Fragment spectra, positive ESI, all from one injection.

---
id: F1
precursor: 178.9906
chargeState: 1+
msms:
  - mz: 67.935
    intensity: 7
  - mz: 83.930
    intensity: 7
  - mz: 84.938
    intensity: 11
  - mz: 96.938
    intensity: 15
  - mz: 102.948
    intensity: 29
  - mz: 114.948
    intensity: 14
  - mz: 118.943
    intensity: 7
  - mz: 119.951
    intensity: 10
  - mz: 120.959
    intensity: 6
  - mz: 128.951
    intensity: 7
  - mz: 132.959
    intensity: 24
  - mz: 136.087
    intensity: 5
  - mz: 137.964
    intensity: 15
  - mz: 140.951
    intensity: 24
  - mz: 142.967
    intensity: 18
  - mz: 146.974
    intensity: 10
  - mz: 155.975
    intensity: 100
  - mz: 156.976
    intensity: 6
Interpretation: Likely inorganic or metal-containing ion. Confidence 0.80. Elutes at 5.8 min.

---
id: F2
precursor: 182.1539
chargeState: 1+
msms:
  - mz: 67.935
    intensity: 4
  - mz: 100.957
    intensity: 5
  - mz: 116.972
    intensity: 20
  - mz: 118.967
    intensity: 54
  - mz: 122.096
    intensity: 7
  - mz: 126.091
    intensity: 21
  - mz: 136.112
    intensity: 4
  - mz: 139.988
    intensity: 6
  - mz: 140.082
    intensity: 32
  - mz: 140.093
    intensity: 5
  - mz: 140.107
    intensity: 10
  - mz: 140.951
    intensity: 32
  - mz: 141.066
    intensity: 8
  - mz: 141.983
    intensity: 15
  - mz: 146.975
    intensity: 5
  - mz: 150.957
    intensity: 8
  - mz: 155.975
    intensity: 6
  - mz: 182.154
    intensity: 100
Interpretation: Tentative composition C11H20NO+. Another ion of the same compound would help confirm this. Much of the strong signal is not assigned to this ion. Elutes at 5.8 min.

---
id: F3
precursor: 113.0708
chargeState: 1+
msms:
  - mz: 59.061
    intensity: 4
    label: "C2H7N2+ loss of C3H2O"
  - mz: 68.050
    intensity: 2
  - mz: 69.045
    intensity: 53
    label: "C3H5N2+ loss of C2H4O"
  - mz: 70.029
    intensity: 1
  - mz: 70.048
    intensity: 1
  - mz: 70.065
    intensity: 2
    label: "C4H8N+ loss of HNCO"
  - mz: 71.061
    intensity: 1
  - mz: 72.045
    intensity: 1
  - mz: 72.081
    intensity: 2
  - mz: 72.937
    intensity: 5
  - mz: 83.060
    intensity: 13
    label: "C4H7N2+ loss of CH2O"
  - mz: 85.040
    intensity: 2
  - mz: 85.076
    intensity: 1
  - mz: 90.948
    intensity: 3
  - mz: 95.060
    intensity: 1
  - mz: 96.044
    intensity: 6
    label: "C5H6NO+ loss of NH3"
  - mz: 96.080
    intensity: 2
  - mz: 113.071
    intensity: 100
    label: "C5H9N2O+ (precursor)"
Interpretation: Tentatively OCCn1ccnc1 or a related isomer (C5H8N2O, [M+H]+). Confidence 0.51. Elutes at 5.8 min.
Possible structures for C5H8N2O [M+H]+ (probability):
  OCCn1ccnc1: 0.34
  none of these: 0.66

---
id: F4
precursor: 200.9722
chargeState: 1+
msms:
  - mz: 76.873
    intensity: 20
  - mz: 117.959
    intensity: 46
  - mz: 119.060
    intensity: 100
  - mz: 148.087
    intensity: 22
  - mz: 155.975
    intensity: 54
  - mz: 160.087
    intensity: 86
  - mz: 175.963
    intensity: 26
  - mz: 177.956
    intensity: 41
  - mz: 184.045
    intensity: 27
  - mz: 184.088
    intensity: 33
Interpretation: Likely inorganic or metal-containing ion. A better scan would help confirm this. Confidence 0.78. Elutes at 5.8 min.

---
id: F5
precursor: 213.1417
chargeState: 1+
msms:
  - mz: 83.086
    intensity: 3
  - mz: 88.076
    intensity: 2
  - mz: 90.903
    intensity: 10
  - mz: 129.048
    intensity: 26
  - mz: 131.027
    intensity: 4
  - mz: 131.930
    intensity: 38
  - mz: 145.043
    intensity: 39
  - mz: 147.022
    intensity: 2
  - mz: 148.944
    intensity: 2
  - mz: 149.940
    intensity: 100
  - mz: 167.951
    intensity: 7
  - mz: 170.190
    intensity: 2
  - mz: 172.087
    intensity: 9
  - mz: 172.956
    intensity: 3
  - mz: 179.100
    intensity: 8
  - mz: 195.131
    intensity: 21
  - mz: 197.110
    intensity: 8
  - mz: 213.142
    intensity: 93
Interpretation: Mass differences fit H2O to 195.131. Elutes at 5.8 min.

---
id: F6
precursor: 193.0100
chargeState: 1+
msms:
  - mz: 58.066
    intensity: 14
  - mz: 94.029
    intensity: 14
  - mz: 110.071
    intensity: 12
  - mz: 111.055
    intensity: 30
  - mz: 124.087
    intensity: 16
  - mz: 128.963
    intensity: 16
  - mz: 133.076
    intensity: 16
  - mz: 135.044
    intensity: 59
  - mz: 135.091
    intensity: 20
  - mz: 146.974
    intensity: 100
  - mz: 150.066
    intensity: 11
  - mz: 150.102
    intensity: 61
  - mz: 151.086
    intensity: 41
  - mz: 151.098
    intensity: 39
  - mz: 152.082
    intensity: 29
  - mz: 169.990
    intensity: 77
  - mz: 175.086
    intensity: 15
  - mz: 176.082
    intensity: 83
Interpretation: Not annotated. Elutes at 5.8 min.

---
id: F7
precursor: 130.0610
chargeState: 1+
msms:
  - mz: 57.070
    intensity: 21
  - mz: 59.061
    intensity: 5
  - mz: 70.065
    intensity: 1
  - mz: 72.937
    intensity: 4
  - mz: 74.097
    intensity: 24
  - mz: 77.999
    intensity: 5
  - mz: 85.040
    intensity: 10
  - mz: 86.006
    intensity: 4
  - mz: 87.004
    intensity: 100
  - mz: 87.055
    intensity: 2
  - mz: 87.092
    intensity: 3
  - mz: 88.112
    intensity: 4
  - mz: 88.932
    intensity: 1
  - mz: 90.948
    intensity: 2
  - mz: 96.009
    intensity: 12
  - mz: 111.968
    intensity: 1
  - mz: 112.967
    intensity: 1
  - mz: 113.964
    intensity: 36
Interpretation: Tentative composition C4H8N3O2+. Another ion of the same compound would help confirm this. Much of the strong signal is not assigned to this ion. Elutes at 5.8 min.

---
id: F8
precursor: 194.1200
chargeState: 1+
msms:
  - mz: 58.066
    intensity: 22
    label: "C3H8N+ loss of C8H8O2"
  - mz: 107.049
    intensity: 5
    label: "C7H7O+ loss of C4H9NO"
  - mz: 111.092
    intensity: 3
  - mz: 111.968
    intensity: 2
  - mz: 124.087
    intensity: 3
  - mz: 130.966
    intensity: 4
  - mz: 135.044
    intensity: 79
    label: "C8H7O2+ loss of C3H9N"
  - mz: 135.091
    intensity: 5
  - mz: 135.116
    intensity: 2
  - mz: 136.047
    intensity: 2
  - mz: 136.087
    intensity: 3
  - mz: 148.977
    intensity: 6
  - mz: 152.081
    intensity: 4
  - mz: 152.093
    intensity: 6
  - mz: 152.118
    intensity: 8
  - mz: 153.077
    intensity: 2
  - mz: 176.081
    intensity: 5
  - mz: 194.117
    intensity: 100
    label: "C11H16NO2+ (precursor)"
Interpretation: Likely formula C11H15NO2 ([M+H]+, ion C11H16NO2+). Confidence 0.86. Elutes at 5.8 min.

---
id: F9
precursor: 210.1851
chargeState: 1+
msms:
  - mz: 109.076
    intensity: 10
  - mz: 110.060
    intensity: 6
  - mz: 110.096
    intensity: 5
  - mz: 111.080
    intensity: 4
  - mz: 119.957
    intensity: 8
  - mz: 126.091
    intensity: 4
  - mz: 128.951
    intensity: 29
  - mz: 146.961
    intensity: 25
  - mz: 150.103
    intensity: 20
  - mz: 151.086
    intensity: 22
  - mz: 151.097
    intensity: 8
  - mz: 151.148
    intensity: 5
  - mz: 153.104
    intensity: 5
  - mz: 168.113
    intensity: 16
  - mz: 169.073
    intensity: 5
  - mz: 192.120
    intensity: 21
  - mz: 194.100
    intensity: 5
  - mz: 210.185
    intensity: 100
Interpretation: Unknown. Elutes at 5.8 min.

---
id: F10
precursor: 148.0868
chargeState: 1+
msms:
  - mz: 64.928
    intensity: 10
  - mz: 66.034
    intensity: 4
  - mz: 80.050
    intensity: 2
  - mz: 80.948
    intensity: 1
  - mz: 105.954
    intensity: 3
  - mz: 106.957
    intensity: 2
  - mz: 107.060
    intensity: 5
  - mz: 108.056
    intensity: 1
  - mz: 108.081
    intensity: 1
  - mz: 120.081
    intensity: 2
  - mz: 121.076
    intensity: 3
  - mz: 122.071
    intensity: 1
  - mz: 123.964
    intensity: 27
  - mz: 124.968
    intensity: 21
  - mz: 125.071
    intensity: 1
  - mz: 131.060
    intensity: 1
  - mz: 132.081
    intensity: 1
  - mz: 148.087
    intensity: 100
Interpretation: Tentative composition C8H10N3+. Elutes at 5.8 min.

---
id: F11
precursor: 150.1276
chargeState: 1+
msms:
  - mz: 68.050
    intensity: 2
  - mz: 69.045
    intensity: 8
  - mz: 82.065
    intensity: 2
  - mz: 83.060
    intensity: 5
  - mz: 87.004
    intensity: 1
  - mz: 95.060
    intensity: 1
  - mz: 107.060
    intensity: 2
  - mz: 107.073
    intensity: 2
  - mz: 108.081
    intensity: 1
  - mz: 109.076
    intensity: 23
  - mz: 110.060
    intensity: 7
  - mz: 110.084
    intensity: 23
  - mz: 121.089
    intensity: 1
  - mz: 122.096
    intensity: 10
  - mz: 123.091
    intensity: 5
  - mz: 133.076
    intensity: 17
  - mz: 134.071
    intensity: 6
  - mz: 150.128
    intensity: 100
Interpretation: The ion is C10H16N+. Elutes at 5.8 min.

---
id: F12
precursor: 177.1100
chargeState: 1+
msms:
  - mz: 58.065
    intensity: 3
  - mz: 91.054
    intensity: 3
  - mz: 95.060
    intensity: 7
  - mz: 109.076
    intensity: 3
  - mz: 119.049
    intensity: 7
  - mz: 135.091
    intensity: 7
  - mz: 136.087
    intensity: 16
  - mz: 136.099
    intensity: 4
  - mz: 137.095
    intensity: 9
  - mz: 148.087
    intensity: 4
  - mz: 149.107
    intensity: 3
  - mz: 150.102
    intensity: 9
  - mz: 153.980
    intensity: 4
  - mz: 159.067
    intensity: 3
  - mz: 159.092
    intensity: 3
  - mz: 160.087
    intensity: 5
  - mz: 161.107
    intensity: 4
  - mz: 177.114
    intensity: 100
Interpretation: Unknown. Elutes at 5.8 min.

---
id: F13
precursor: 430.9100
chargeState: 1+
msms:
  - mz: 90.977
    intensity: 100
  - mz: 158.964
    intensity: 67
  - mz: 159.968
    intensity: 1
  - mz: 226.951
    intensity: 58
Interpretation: Likely inorganic or metal-containing ion. Confidence 0.80. Elutes at 5.8 min.

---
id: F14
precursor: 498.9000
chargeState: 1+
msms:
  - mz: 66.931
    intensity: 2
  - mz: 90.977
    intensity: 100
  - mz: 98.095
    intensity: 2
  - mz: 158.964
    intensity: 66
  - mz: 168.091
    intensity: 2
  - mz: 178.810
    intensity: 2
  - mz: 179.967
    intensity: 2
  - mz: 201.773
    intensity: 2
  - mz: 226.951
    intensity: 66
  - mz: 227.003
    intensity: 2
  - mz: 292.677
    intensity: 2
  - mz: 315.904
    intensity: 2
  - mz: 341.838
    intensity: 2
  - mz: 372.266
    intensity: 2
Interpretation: Probably not a sample metabolite as such: salt cluster ion, C7H3O10F6Na6+. Confidence 0.96. Elutes at 5.8 min.

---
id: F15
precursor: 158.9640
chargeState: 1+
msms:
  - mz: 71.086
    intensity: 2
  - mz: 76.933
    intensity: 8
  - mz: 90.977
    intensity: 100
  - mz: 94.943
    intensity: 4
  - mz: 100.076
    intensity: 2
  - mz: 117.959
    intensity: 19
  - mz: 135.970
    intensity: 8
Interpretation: Likely inorganic or metal-containing ion. Confidence 0.80. Elutes at 5.9 min.

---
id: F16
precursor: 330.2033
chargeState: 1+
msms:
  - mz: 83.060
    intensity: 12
    label: "C4H7N2+"
  - mz: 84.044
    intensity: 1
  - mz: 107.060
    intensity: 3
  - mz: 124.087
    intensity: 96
    label: "C6H10N3+"
  - mz: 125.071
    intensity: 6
    label: "C6H9N2O+"
  - mz: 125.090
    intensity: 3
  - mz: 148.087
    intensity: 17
    label: "C8H10N3+ loss of C8H14N4O"
  - mz: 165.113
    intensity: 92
    label: "C8H13N4+ loss of C8H11N3O"
  - mz: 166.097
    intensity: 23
    label: "C8H12N3O+ loss of C8H12N4"
  - mz: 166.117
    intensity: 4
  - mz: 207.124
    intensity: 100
    label: "C10H15N4O+ loss of C6H9N3"
  - mz: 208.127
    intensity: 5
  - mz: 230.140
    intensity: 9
    label: "C12H16N5+ loss of C4H8N2O"
  - mz: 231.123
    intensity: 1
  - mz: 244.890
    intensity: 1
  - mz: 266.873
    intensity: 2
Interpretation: Tentative composition C16H24N7O+. Another ion of the same compound would help confirm this. Confidence 0.52. Elutes at 5.9 min.

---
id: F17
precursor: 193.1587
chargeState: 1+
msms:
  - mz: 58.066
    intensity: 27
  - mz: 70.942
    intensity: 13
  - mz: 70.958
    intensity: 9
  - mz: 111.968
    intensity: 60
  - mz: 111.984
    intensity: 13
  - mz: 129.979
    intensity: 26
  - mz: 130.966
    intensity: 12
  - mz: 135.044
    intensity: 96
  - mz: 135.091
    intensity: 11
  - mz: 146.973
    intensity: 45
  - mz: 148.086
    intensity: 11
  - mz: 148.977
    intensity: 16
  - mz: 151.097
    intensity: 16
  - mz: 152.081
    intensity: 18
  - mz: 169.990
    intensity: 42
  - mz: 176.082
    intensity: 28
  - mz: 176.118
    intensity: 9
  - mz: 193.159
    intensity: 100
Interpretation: Tentative composition C13H21O+. The call may need more than this one scan. Much of the strong signal is not assigned to this ion. Elutes at 5.9 min.

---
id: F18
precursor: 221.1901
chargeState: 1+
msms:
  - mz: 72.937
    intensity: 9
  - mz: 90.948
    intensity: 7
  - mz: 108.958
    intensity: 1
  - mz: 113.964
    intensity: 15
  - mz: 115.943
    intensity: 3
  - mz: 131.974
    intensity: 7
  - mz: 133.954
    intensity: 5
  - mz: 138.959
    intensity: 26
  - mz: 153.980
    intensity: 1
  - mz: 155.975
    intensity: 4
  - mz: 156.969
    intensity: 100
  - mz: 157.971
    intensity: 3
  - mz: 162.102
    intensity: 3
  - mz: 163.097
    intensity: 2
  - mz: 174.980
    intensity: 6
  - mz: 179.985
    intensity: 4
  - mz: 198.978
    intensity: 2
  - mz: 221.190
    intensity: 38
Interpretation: Likely inorganic or metal-containing ion. Confidence 0.80. Elutes at 5.9 min.

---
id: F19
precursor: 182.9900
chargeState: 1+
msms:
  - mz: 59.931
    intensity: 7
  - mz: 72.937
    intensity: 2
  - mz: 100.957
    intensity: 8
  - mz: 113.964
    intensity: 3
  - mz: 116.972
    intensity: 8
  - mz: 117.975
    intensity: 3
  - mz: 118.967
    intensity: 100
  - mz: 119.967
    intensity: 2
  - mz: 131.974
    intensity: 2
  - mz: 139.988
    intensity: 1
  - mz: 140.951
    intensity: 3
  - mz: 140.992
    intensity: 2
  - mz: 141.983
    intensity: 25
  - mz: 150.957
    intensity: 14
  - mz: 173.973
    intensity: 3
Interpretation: Likely inorganic or metal-containing ion. Confidence 0.80. Elutes at 5.9 min.

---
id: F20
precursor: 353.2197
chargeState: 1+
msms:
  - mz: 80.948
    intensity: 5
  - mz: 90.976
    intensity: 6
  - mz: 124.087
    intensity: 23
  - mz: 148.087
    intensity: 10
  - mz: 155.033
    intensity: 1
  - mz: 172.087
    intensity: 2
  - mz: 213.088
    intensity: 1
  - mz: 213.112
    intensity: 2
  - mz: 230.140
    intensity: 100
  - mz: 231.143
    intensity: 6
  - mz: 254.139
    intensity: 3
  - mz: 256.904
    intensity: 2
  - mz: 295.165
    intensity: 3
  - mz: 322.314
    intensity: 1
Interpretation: Not annotated. Elutes at 5.9 min.

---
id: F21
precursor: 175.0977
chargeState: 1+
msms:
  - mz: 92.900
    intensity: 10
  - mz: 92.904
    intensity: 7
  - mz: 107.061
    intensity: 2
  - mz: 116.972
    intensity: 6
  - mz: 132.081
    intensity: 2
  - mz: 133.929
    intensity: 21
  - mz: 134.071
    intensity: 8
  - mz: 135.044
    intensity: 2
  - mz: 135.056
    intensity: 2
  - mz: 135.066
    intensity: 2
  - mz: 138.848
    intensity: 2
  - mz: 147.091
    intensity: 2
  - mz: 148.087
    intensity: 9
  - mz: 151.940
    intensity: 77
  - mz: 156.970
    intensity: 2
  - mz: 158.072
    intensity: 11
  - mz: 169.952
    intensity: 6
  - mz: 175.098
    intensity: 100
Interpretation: Tentative composition C9H11N4+. A better scan would help confirm this. Elutes at 5.9 min.

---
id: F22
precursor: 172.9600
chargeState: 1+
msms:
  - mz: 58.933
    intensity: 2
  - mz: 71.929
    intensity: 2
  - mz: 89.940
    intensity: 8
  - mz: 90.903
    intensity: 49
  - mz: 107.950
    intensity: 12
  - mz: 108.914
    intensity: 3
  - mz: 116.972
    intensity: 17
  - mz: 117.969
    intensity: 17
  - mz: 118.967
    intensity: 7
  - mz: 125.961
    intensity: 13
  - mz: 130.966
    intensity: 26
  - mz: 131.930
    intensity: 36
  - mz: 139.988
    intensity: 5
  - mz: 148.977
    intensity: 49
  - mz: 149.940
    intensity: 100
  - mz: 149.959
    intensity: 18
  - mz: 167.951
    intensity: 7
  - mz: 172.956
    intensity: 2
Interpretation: Likely inorganic or metal-containing ion. Confidence 0.80. Elutes at 5.9 min.

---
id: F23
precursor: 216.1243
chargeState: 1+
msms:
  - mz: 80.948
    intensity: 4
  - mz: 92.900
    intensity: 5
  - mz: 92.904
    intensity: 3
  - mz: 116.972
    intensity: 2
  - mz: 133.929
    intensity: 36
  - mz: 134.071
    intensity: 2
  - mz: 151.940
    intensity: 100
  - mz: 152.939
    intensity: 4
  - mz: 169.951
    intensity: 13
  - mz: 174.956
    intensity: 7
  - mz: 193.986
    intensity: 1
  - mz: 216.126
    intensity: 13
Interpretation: Likely inorganic or metal-containing ion. Confidence 0.80. Elutes at 5.9 min.

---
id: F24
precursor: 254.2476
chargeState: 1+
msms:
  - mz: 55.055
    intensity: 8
    label: "C4H7+ loss of C12H25NO"
  - mz: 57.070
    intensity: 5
    label: "C4H9+ loss of C12H23NO"
  - mz: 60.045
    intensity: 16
    label: "C2H6NO+ loss of C14H26"
  - mz: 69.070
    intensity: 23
    label: "C5H9+ loss of C11H23NO"
  - mz: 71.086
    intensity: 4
    label: "C5H11+ loss of C11H21NO"
  - mz: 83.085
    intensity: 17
    label: "C6H11+ loss of C10H21NO"
  - mz: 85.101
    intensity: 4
    label: "C6H13+ loss of C10H19NO"
  - mz: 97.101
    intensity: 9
    label: "C7H13+ loss of C9H19NO"
  - mz: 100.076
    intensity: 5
    label: "C5H10NO+ loss of C11H22"
  - mz: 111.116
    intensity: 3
    label: "C8H15+ loss of C8H17NO"
  - mz: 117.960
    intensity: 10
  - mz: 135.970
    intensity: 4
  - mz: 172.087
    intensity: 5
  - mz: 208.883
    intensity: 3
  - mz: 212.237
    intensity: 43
    label: "C14H30N+ loss of C2H2O"
  - mz: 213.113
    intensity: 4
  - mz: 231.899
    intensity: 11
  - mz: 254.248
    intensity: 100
    label: "C16H32NO+ (precursor)"
Interpretation: Likely formula C16H31NO ([M+H]+, ion C16H32NO+). Confidence 0.78. Elutes at 5.9 min.

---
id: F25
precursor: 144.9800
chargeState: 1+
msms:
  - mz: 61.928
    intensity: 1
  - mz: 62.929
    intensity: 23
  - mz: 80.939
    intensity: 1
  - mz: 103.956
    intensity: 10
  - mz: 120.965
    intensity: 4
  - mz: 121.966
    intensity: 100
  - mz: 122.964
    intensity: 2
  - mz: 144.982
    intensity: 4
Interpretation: Likely inorganic or metal-containing ion. A better scan would help confirm this. Confidence 0.78. Elutes at 5.9 min.

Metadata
Mass spectrometer: Q Exactive
Run type: blank
Method: C18 positive mode Q Exactive
Title: ONR Primary - Human-Plasma
MassIVE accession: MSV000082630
